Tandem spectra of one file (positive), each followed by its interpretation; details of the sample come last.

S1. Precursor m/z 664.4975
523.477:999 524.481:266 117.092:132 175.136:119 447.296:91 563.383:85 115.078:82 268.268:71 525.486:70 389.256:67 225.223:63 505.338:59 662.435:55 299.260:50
Ion C35H71NO8P+, likely [M+H]+ of C35H70NO8P; structure open. This scan alone may not settle the call. RT = 533 s.
Assigned peaks: m/z 523.477 C33H63O4+; m/z 299.260 C18H35O3+; m/z 225.223 C15H29O+; m/z 117.092 C6H13O2+

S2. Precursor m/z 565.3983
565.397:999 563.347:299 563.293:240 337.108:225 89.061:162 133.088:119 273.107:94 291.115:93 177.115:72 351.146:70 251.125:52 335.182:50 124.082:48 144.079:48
Low-mass fragments fit 89.061 C4H9O2+. Possible markers: 89.061 (polyethylene glycol unit). RT = 263 s

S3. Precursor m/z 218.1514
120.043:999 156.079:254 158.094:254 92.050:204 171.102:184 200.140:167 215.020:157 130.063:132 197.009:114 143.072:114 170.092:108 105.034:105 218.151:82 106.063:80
Losses from the precursor: H2O to 200.140. Tentative formulas, best first: C12H21NNaO+, score 0.11. RT = 341 s

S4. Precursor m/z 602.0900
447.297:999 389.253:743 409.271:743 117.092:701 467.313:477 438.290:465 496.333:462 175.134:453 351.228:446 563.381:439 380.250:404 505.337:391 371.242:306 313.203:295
Low-mass fragments fit 117.092 C6H13O2+. RT = 631 s

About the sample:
Species: Homo sapiens
Mass spectrometer: maXis
Preparation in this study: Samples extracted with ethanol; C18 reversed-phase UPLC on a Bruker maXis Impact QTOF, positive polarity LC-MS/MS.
Clinical group: healthy late preterm infant
Material: feces
Method: C18 RP-UPLC maXis Impact positive mode
